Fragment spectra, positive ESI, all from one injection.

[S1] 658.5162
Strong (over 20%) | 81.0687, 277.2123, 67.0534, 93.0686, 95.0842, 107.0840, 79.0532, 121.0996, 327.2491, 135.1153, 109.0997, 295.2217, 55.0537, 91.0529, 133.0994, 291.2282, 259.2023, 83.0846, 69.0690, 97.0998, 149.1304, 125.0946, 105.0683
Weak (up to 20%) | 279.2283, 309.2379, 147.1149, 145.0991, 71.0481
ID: Low-mass fragments fit 67.0534 C5H7+, 55.0537 C4H7+. Elutes at 8.0 min.

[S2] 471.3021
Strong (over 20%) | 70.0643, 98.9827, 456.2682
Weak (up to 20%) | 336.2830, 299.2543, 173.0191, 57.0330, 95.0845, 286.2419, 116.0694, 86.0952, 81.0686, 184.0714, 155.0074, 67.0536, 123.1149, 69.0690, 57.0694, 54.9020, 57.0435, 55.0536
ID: Low-mass fragments fit 70.0643 C4H8N+, 69.0690 C5H9+, 67.0536 C5H7+, 57.0694 C4H9+, 57.0330 C3H5O+, 55.0536 C4H7+. Often a marker: 70.0643 (proline immonium); isomers are possible. Elutes at 8.3 min.

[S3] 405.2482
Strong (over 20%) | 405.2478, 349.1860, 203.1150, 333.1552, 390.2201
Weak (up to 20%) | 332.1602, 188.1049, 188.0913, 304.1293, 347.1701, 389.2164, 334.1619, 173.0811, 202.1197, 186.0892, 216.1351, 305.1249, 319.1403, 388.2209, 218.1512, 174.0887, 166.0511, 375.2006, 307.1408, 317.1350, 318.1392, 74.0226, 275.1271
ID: Precursor loses C4H8 to 349.1860. Formula candidates: C21H33N4O4+ (90% of fragment height). Elutes at 7.9 min.

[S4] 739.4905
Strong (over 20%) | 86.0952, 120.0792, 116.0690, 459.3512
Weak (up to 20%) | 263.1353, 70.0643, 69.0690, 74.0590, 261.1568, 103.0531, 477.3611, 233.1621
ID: Low-mass fragments fit 70.0643 C4H8N+, 69.0690 C5H9+. Elutes at 8.3 min.

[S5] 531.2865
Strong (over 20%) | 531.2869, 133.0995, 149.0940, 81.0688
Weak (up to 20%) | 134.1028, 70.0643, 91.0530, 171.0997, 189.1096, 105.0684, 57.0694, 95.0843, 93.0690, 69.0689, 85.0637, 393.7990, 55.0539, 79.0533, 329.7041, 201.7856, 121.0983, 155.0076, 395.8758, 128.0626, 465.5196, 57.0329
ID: Low-mass fragments fit 93.0690 C7H9+, 70.0643 C4H8N+, 57.0694 C4H9+, 57.0329 C3H5O+, 55.0539 C4H7+. Often a marker: 70.0643 (proline immonium); isomers are possible. Elutes at 8.0 min.

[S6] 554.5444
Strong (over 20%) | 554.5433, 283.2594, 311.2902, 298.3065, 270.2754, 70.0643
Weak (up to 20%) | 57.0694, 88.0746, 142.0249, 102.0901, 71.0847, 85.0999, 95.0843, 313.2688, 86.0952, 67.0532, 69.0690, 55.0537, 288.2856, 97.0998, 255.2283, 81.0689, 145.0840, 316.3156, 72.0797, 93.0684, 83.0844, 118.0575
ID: Low-mass fragments fit 71.0847 C5H11+, 70.0643 C4H8N+, 69.0690 C5H9+, 57.0694 C4H9+, 55.0537 C4H7+. Often a marker: 70.0643 (proline immonium); isomers are possible. Elutes at 8.4 min.

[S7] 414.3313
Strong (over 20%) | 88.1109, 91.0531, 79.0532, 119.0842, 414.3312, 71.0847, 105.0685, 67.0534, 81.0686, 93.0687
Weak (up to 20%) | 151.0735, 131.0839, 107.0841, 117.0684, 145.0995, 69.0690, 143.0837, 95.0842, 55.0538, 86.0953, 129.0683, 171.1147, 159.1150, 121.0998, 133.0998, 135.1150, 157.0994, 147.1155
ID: Low-mass fragments fit 71.0847 C5H11+, 69.0690 C5H9+, 67.0534 C5H7+, 55.0538 C4H7+. Elutes at 8.3 min.

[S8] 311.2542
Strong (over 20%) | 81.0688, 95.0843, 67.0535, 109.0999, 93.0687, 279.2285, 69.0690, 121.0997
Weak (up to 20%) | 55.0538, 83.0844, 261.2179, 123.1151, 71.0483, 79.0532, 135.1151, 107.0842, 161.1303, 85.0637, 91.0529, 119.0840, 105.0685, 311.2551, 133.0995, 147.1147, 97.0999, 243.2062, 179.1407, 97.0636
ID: Precursor loses CH4O to 279.2285. Low-mass fragments fit 69.0690 C5H9+, 67.0535 C5H7+, 55.0538 C4H7+. Elutes at 7.9 min.

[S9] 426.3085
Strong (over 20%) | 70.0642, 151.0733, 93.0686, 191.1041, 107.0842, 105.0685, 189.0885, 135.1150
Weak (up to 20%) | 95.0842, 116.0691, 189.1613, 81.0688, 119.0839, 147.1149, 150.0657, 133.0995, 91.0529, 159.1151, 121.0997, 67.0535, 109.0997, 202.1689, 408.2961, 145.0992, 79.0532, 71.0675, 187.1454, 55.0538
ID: Low-mass fragments fit 67.0535 C5H7+, 55.0538 C4H7+. Elutes at 8.3 min.

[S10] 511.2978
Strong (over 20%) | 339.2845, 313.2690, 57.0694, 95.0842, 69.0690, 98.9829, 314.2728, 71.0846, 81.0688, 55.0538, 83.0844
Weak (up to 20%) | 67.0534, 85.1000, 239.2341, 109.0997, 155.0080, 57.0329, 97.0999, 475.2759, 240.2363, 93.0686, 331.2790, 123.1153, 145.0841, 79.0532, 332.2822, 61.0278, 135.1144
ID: Low-mass fragments fit 67.0534 C5H7+, 61.0278 C2H5O2+, 57.0694 C4H9+, 57.0329 C3H5O+, 55.0538 C4H7+. Elutes at 8.1 min.

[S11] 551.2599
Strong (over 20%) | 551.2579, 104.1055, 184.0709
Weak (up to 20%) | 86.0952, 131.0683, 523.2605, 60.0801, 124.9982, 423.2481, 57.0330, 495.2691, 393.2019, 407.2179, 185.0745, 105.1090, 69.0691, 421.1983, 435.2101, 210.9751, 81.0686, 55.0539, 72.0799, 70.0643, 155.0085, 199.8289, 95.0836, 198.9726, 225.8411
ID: Low-mass fragments fit 70.0643 C4H8N+, 69.0691 C5H9+, 60.0801 C3H10N+, 57.0330 C3H5O+, 55.0539 C4H7+. Elutes at 8.1 min.

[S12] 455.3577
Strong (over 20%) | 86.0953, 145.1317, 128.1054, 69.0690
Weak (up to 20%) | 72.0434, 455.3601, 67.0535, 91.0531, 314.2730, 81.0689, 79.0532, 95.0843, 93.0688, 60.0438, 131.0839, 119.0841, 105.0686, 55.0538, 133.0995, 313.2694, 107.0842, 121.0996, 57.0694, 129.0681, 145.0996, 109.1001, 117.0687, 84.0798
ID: Low-mass fragments fit 69.0690 C5H9+, 67.0535 C5H7+, 60.0438 C2H6NO+, 57.0694 C4H9+, 55.0538 C4H7+. Elutes at 7.9 min.

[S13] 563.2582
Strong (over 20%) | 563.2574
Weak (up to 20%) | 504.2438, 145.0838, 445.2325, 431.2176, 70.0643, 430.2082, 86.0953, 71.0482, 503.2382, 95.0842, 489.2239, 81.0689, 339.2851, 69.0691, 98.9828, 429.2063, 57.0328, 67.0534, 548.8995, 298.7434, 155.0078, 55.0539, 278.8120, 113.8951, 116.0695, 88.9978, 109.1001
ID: Precursor loses C2H4O2 to 503.2382. Low-mass fragments fit 70.0643 C4H8N+, 69.0691 C5H9+, 67.0534 C5H7+, 57.0328 C3H5O+, 55.0539 C4H7+. Often a marker: 70.0643 (proline immonium); isomers are possible. Elutes at 8.3 min.

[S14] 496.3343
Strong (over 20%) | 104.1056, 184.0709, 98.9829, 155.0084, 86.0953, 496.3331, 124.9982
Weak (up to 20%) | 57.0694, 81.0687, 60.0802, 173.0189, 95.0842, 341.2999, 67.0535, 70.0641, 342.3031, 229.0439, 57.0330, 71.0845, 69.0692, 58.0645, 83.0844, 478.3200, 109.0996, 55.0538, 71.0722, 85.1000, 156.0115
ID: Low-mass fragments fit 69.0692 C5H9+, 67.0535 C5H7+, 60.0802 C3H10N+, 58.0645 C3H8N+, 57.0694 C4H9+, 57.0330 C3H5O+, 55.0538 C4H7+. Elutes at 8.3 min.

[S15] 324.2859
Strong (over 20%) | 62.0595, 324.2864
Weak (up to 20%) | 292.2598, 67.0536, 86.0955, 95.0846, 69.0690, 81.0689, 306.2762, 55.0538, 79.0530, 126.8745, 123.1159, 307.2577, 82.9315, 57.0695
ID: Precursor loses CH4O to 292.2598. Low-mass fragments fit 69.0690 C5H9+, 67.0536 C5H7+, 62.0595 C2H8NO+. Elutes at 8.4 min.

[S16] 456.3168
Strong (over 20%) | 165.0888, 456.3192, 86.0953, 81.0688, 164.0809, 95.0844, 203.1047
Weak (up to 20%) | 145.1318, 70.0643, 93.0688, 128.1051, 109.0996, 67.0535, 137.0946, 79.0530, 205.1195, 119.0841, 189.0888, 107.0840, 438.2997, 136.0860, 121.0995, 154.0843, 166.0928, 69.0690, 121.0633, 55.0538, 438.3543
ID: Low-mass fragments fit 70.0643 C4H8N+, 67.0535 C5H7+, 55.0538 C4H7+. Often a marker: 70.0643 (proline immonium); isomers are possible. Elutes at 8.4 min.

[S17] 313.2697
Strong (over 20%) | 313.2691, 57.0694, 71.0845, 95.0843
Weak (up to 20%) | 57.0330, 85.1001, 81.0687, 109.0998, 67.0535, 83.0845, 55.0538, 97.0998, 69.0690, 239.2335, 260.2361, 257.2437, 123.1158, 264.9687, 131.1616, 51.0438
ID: Low-mass fragments fit 69.0690 C5H9+, 67.0535 C5H7+, 57.0694 C4H9+, 57.0330 C3H5O+, 55.0538 C4H7+. Elutes at 8.0 min.

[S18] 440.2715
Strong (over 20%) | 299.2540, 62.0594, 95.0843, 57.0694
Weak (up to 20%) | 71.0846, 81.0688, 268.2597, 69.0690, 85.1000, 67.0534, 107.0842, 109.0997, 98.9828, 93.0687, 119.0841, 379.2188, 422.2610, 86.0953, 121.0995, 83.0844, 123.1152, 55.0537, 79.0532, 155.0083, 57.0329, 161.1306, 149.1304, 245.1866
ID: Low-mass fragments fit 67.0534 C5H7+, 62.0594 C2H8NO+, 57.0694 C4H9+. Elutes at 8.0 min.

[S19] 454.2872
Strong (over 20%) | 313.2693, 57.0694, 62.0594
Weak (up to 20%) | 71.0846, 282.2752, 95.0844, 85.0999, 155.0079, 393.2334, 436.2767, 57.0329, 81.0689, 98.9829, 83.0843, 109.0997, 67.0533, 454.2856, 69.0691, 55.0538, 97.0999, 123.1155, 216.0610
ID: Precursor loses C2H8NO4P to 313.2693. Low-mass fragments fit 62.0594 C2H8NO+, 57.0694 C4H9+, 57.0329 C3H5O+. Elutes at 8.1 min.

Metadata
Source: Mus musculus
MS platform: Q Exactive
Sample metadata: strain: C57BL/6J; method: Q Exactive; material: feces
Dataset: Hyperglycemic Gut Antibiotic Resilience
Repository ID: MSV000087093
